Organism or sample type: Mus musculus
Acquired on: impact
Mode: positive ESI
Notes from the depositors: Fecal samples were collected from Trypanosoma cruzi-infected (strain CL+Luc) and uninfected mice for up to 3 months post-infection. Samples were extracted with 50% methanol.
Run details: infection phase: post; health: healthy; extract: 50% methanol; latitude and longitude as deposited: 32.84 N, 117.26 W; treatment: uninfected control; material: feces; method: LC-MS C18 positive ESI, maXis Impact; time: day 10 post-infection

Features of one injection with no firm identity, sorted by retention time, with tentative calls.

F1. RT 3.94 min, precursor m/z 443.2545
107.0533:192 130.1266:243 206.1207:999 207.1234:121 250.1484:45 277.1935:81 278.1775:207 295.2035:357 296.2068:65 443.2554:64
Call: Tentative composition C25H35N2O5+. A better scan would help confirm this. Much of the strong signal is not assigned to this ion.

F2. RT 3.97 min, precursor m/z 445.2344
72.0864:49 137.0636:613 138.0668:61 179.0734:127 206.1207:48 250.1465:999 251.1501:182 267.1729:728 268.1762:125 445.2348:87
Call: The ion is C24H33N2O6+. A better scan would help confirm this.

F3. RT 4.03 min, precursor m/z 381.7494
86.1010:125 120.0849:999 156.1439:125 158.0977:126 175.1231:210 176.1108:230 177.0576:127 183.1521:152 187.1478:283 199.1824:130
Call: No confident formula. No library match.

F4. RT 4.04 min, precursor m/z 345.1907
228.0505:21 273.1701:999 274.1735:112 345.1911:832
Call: Tentative composition C15H30NaO7+. A better scan would help confirm this. (p = 0.71).
Fragment ions: 345.1911 precursor; 273.1701 C14H25O5+
Candidates for C15H30O7 [M+Na]+, with the chance of each: CCCCOCCOCCOCCOCCOCCC(=O)O, p=0.31; something else, p=0.69

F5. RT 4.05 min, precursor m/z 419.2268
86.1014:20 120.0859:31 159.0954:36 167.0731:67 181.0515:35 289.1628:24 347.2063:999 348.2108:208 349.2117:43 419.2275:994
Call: Likely formula C18H36O9 ([M+Na]+, ion C18H36NaO9+). Likely class: Carboxylic acids and derivatives. (p = 0.88).
Candidates for C18H36O9 [M+Na]+, with the chance of each: CCCOCCOCCOCCOCCOCCOCCOCCC(=O)O, p=0.06; O=C(O)CCOCCCOCCCOCCCOCCCOCC(O)CO (in silico), p=0.04; CC(C)OCCOCCOCCOCCOCCOCCOCCC(=O)O, p=0.04; COCCOCCOCCOCCOCCCOCCCOCCC(=O)O (in silico), p=0.03; something else, p=0.83

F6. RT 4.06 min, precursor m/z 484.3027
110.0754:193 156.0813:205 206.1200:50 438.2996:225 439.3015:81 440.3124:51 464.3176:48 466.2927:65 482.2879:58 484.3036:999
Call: Losses from the precursor: H2O to 466.2927, CO2 to 440.3124. No confident formula. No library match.

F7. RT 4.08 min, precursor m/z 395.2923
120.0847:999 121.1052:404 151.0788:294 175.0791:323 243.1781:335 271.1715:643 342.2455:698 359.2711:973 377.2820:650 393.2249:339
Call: Likely formula C22H38N2O4 ([M+H]+, ion C22H39N2O4+). Much of the strong signal is not assigned to this ion.

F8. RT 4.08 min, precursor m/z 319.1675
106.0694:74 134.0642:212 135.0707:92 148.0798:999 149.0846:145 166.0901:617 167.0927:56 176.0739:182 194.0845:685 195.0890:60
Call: Tentative composition C17H23N2O4+. A better scan would help confirm this. Much of the strong signal is not assigned to this ion.

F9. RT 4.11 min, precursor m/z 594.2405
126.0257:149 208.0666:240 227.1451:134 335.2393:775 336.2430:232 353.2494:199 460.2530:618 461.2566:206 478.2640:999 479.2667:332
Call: Likely formula C26H43NO10S2 ([M+H]+, ion C26H44NO10S2+). (p = 0.86).
Fragment ions: 478.2640 C22H40NO10+; 353.2494 C24H33O2+; 335.2393 C24H31O+
Candidates for C26H43NO10S2 [M+H]+, with the chance of each: CC(CCC(=O)NCCS(=O)(=O)O)C1CCC2C3C(=O)CC4CC(OS(=O)(=O)O)CCC4(C)C3CC(O)C12C (in silico), p=0.04; CC(CCC(=O)NCCS(=O)(=O)O)C1CCC2C3C(OS(=O)(=O)O)CC4CC(=O)CCC4(C)C3CC(O)C12C (in silico), p=0.03; CC(CCC(=O)NCCS(=O)(=O)O)C1CCC2C3C(O)CC4CC(=O)CCC4(C)C3CC(OS(=O)(=O)O)C12C (in silico), p=0.03; something else, p=0.90

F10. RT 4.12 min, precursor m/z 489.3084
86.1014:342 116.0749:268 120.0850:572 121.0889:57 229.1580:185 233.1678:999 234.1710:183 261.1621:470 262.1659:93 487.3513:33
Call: The ion is C26H41N4O5+. A better scan would help confirm this. Much of the strong signal is not assigned to this ion.

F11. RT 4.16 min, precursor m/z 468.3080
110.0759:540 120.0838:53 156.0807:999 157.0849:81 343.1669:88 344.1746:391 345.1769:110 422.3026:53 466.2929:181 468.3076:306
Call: Tentative composition C24H42N3O6+. A better scan would help confirm this.

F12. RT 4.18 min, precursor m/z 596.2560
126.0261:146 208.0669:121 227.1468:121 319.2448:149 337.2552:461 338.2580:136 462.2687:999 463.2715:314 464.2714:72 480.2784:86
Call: The ion is C26H46NO10S2+.

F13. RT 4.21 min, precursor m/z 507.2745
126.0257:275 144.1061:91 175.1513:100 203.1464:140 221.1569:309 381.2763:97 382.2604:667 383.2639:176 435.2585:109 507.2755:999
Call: Tentative composition C23H43N2O8S+. (p = 0.51).
Fragment ions: 507.2755 precursor; 382.2604 C21H36NO5+; 381.2763 C21H37N2O4+; 221.1569 C11H25O2S+; 203.1464 C11H23OS+; 126.0257 C5H6N2S+•

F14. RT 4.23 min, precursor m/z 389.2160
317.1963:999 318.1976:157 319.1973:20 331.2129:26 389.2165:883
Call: [M+Na]+ of C17H34O8; best candidate, uncertain: CCCCOCCOCCOCCOCCOCCOCCC(=O)O. A better scan would help confirm this. (p = 0.64).
Fragment ions: 317.1963 C16H29O6+
Candidates for C17H34O8 [M+Na]+, with the chance of each: CCCCOCCOCCOCCOCCOCCOCCC(=O)O, p=0.64; something else, p=0.36

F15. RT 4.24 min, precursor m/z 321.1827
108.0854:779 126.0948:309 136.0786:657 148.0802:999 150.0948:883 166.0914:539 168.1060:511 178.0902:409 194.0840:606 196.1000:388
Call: Tentative composition C17H25N2O4+. The call may need more than this one scan. Much of the strong signal is not assigned to this ion.

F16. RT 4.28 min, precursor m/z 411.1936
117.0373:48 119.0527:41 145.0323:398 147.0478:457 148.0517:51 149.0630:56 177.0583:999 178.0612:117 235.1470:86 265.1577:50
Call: [M+H]+ of C23H26N2O5, probably COc1cc(C=CC(=O)NCCCCNC(=O)C=Cc2ccc(O)cc2)ccc1O. Likely class: Cinnamic acids and derivatives. A better scan would help confirm this. (p = 0.73).
Fragment ions: 177.0583 C13H7N+•
Candidates for C23H26N2O5 [M+H]+, with the chance of each: COc1cc(C=CC(=O)NCCCCNC(=O)C=Cc2ccc(O)cc2)ccc1O, p=0.73; something else, p=0.27

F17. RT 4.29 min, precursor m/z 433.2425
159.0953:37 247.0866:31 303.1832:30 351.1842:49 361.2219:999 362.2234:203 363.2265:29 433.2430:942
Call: [M+Na]+ of C19H38O9; best candidate, uncertain: CCCCOCCOCCOCCOCCOCCOCCOCCC(=O)O. A better scan would help confirm this. (p = 0.65).
Candidates for C19H38O9 [M+Na]+, with the chance of each: CCCCOCCOCCOCCOCCOCCOCCOCCC(=O)O, p=0.65; something else, p=0.35

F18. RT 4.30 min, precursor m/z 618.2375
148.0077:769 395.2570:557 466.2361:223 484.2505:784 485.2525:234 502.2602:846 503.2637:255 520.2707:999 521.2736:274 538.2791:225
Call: Tentative composition C26H45NNaO10S2+. (p = 0.69).
Fragment ions: 538.2791 C26H43NaO10+•; 520.2707 C26H43NNaO6S+; 484.2505 C25H40O7S+•; 466.2361 C23H39NaO6S+•; 148.0077 C4H6NO3S+
Candidates for C26H45NO10S2 [M+Na]+, with the chance of each: 3-Sulfocholyltaurine, CC(CCC(=O)NCCS(=O)(=O)O)C1CCC2C3C(O)CC4CC(OS(=O)(=O)O)CCC4(C)C3CC(O)C12C, p=0.20; something else, p=0.80

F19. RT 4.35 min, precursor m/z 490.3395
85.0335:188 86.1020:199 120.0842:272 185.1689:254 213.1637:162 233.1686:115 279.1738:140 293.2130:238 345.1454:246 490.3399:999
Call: No confident formula. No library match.

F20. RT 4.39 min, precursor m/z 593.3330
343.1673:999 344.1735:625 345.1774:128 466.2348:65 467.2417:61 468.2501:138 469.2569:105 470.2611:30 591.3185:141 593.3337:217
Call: Likely formula C33H44N4O6 ([M+H]+, ion C33H45N4O6+). Likely class: Tetrapyrroles and derivatives. (p = 0.88).
Fragment ions: 593.3337 precursor; 469.2569 C26H35N3O5+•; 468.2501 C26H34N3O5+; 466.2348 C26H32N3O5+; 344.1735 C19H24N2O4+•; 343.1673 C19H23N2O4+
Candidates for C33H44N4O6 [M+H]+, with the chance of each: CCC1=C(C)C(=O)NC1CC1=NC(=Cc2[nH]c(CC3NC(=O)C(CC)C3C)c(C)c2CCC(=O)O)C(CCC(=O)O)=C1C (in silico), p=0.12; CCC=C(C)C(Cc1[nH]c(C=C2N=C(CC3NC(=O)C(C)=C3CC)C(C)=C2CCC(=O)O)c(CCC(=O)O)c1C)NC=O, p=0.04; something else, p=0.84

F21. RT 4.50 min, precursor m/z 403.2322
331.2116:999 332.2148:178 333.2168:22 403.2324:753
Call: Likely formula C18H36O8 ([M+Na]+, ion C18H36NaO8+). (p = 0.85).
Candidates for C18H36O8 [M+Na]+, with the chance of each: CC(O)COC(C)COC(C)COC(C)COC(C)COCCC(=O)O, p=0.30; CCC(C)COCCOCCOCCOCCOCCOCCC(=O)O, p=0.12; CC(O)COC(C)COC(C)COC(C)COC(C)COC(C)C(=O)O (in silico), p=0.03; something else, p=0.55

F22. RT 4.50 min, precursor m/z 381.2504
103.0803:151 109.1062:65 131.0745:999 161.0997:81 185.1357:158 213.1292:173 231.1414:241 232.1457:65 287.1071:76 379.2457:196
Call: Tentative composition C18H37O8+. This ion alone may not settle the call. Much of the strong signal is not assigned to this ion.

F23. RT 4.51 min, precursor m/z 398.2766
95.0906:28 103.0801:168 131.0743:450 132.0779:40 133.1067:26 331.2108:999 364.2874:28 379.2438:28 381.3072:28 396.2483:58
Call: Tentative composition C18H40NO8+. This ion alone may not settle the call. (p = 0.83).
Fragment ions: 331.2108 C17H31O6+

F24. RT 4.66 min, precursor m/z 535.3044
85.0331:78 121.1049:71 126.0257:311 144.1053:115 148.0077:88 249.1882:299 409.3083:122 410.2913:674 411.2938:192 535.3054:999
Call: Tentative composition C25H47N2O8S+. (p = 0.64).
Fragment ions: 535.3054 precursor; 410.2913 C23H40NO5+; 409.3083 C23H41N2O4+; 249.1882 C13H29O2S+; 126.0257 C5H6N2S+•
Candidates for C25H46N2O8S [M+H]+, with the chance of each: C[N+](C)(C)CC(CC(=O)[O-])OC(=O)CCCCCCCC=CCCCCCC(=O)NCCS(=O)(=O)O (in silico), p=0.22; something else, p=0.78

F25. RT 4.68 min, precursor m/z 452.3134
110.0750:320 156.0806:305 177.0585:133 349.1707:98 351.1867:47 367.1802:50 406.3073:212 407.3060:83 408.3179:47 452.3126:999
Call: Tentative composition C24H42N3O5+.

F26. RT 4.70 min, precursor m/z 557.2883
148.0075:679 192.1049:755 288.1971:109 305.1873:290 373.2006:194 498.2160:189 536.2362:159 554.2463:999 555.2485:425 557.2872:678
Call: Tentative composition C25H46N2NaO8S+. This ion alone may not settle the call. (p = 0.74).
Fragment ions: 557.2872 precursor; 498.2160 C22H37NNaO8S+; 288.1971 C18H26NO2+; 192.1049 C8H18NO2S+; 148.0075 C4H6NO3S+

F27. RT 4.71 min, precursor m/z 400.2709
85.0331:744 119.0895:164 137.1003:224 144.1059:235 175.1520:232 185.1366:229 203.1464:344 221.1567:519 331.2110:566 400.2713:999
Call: The ion is C21H38NO6+. Much of the strong signal is not assigned to this ion.

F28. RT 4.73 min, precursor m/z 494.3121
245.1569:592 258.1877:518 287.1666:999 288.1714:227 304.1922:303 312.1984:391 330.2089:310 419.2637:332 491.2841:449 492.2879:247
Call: Tentative composition C27H44NO7+. The call may need more than this one scan.

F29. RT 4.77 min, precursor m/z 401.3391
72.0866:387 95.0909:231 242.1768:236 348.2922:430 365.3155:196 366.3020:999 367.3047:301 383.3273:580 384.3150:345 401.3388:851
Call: Likely formula C22H44N2O4 ([M+H]+, ion C22H45N2O4+).

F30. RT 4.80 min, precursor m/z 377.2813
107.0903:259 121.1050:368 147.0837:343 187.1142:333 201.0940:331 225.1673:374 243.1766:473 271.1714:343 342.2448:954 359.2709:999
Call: Tentative composition C22H37N2O3+. A better scan would help confirm this. Much of the strong signal is not assigned to this ion.

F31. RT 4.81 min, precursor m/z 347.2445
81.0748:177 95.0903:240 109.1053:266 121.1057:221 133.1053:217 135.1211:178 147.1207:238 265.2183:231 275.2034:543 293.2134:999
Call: The ion is C18H35O6+. A better scan would help confirm this. Much of the strong signal is not assigned to this ion.

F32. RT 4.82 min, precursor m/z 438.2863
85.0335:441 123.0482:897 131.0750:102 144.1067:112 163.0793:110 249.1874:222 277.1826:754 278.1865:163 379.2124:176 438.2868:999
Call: Tentative composition C24H40NO6+. A better scan would help confirm this. Much of the strong signal is not assigned to this ion.

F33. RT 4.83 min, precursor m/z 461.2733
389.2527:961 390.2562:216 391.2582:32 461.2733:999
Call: Likely formula C21H42O9 ([M+Na]+, ion C21H42NaO9+). (p = 0.78).
Candidates for C21H42O9 [M+Na]+, with the chance of each: CC(O)COC(C)COC(C)COC(C)COC(C)COC(C)COCCC(=O)O, p=0.24; CC(O)COC(C)COC(C)COC(C)COC(C)COC(C)COC(C)C(=O)O (in silico), p=0.11; something else, p=0.65

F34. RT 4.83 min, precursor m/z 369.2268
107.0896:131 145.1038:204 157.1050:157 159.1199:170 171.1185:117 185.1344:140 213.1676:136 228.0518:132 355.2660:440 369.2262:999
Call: The ion is C18H34NaO6+. This ion alone may not settle the call. Much of the strong signal is not assigned to this ion.
